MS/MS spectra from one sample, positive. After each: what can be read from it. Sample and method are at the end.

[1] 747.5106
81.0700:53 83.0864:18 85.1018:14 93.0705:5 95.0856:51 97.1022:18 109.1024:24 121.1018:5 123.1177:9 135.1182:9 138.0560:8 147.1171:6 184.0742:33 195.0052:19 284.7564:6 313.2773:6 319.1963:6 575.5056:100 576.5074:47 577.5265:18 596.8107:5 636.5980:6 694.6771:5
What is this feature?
By mass alone: 147.1171 C11H15+, 138.0560 C7H8NO2+, 123.1177 C9H15+, 97.1022 C7H13+, 95.0856 C7H11+, 85.1018 C6H13+, 83.0864 C6H11+, 81.0700 C6H9+. It comes off at 307 s.

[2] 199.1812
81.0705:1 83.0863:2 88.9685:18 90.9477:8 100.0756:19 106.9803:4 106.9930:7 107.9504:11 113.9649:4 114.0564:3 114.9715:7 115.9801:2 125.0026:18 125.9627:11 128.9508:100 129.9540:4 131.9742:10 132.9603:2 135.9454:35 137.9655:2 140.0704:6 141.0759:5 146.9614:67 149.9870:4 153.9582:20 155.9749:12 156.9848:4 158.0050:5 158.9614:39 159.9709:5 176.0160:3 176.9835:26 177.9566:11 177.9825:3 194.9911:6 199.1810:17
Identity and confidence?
Tentative composition C11H23N2O+. This spectrum alone may not be enough to confirm it. Some main peaks are unassigned, so the spectrum may be mixed. It comes off at 44 s.

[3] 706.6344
79.0552:4 81.0708:29[C6H9+] 82.0741:8 83.0865:15[C6H11+] 85.1021:15[C6H13+] 93.0708:5[C7H9+] 95.0856:33[C7H11+] 96.0896:4 97.1020:5[C7H13+] 102.0687:4 109.1013:23[C8H13+] 117.0922:5 119.0865:4 121.1024:4 123.1182:13 134.9836:14 146.0958:4 149.1344:4 156.9661:4 169.0273:7 383.1484:13 429.2459:4 439.2049:27 447.3528:5 495.2661:33 496.2766:9 551.3289:18 575.5100:5 576.5069:40 577.5140:100[C35H70NaO4+ loss of C7H15NO] 578.5176:34 595.4802:12 607.3917:19 608.3978:4 663.4541:18 706.6335:95[C42H85NNaO5+ precursor]
Annotation?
Likely the lipid Cer 42:0;O4 (C42H85NO5, [M+Na]+). This ion alone may not settle the call. It comes off at 395 s.

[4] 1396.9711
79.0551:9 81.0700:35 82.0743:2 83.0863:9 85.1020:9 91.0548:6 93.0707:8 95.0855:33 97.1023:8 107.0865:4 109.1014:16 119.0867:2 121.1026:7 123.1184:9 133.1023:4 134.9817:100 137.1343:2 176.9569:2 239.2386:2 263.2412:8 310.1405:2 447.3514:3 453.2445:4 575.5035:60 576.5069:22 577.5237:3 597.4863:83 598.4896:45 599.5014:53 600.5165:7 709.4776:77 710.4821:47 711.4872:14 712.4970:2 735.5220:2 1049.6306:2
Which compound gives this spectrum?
By mass alone: 109.1014 C8H13+, 95.0855 C7H11+, 93.0707 C7H9+, 91.0548 C7H7+, 85.1020 C6H13+, 83.0863 C6H11+, 81.0700 C6H9+, 79.0551 C6H7+. It comes off at 346 s.

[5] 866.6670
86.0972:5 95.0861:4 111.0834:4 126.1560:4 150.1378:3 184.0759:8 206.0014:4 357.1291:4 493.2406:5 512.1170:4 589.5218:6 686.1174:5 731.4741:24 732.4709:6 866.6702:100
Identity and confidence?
By mass alone: 95.0861 C7H11+, 86.0972 C5H12N+. It comes off at 307 s.

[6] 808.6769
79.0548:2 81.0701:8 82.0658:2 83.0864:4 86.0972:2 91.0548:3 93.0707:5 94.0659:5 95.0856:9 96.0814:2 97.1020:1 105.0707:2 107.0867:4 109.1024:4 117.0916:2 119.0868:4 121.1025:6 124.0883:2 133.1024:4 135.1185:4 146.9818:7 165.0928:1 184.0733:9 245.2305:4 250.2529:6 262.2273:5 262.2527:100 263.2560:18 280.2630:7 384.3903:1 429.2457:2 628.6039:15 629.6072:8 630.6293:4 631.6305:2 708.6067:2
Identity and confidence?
By mass alone: 95.0856 C7H11+, 94.0659 C6H8N+, 93.0707 C7H9+, 81.0701 C6H9+. It comes off at 371 s.

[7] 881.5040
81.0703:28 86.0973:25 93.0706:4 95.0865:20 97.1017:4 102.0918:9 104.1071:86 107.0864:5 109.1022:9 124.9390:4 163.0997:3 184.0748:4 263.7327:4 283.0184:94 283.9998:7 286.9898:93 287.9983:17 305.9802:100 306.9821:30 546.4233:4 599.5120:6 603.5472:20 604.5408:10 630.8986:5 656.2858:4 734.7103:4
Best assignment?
By mass alone: 104.1071 C5H14NO+, 102.0918 C5H12NO+, 95.0865 C7H11+, 86.0973 C5H12N+, 81.0703 C6H9+. Possible markers: 104.1071 (choline). It comes off at 313 s.

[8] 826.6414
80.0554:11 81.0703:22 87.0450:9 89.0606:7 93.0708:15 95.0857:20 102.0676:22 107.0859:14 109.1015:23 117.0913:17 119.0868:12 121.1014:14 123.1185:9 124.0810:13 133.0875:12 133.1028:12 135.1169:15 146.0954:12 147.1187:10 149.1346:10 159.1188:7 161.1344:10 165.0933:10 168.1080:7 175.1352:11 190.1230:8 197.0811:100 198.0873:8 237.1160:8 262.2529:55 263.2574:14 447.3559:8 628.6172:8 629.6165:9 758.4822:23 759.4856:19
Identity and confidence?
By mass alone: 135.1169 C10H15+, 121.1014 C9H13+, 117.0913 C6H13O2+, 109.1015 C8H13+, 107.0859 C8H11+, 95.0857 C7H11+, 93.0708 C7H9+, 89.0606 C4H9O2+, 87.0450 C4H7O2+, 81.0703 C6H9+. It comes off at 409 s.

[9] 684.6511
79.0548:6[C6H7+] 80.0546:20 81.0707:15[C6H9+] 83.0864:15[C6H11+] 86.0608:12[C4H8NO+] 87.0449:11[C4H7O2+] 89.0606:13 93.0704:6[C7H9+] 95.0855:19[C7H11+] 97.1022:10[C7H13+] 102.0676:21 109.1023:13 117.0912:21[C6H13O2+] 121.1021:5[C9H13+] 124.0824:14 133.0876:12 134.9817:50 146.0959:15[C10H12N+] 168.1092:10 177.1133:6 190.1231:11[C12H16NO+] 252.2727:11 264.2689:60[C18H34N+] 265.2537:8[C18H33O+] 265.2778:6 270.2824:7 282.2789:100[C18H36NO+] 283.2816:23 300.2889:30[C18H38NO2+] 447.3551:5 573.4873:22 574.4977:5 648.6401:15 666.6422:52[C42H84NO4+ loss of H2O] 667.6440:35 668.6550:5
Which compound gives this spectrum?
Ion C42H86NO5+, likely [M+H]+ of C42H85NO5; structure open. It comes off at 406 s.

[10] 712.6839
79.0544:18[C6H7+] 81.0701:100[C6H9+] 83.0857:26[C6H11+] 93.0698:26[C7H9+] 95.0856:90[C7H11+] 97.1013:26[C7H13+] 102.0687:12 105.0710:11 107.0856:24[C8H11+] 109.1011:44[C8H13+] 119.0869:14 121.1012:27[C9H13+] 123.1181:17 124.0806:21 133.1026:12 134.9819:27 135.1185:30 146.0959:12 149.1343:14 161.1350:12 168.1089:11 169.0286:17 263.2411:13 264.2678:35[C18H34N+] 265.2559:11 282.2784:62[C18H36NO+] 283.2861:13 300.2887:21[C18H38NO2+] 447.3549:13 597.4998:13 599.5025:49 600.5029:25 601.5193:96 602.5239:40 694.6705:36[C44H88NO4+ loss of H2O] 695.6772:22
Best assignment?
Tentative composition C44H90NO5+. It comes off at 370 s.

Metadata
Organism or sample type: Zea mays with Bacillus subtilis
MS platform: Q-Exactive
Preparation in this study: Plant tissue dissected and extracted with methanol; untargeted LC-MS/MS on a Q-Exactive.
Extract: methanol
Treatment: Bacillus subtilis inoculation
Material: corn plant tissue
Data set: Corn-Bacillus Interaction V
Tags: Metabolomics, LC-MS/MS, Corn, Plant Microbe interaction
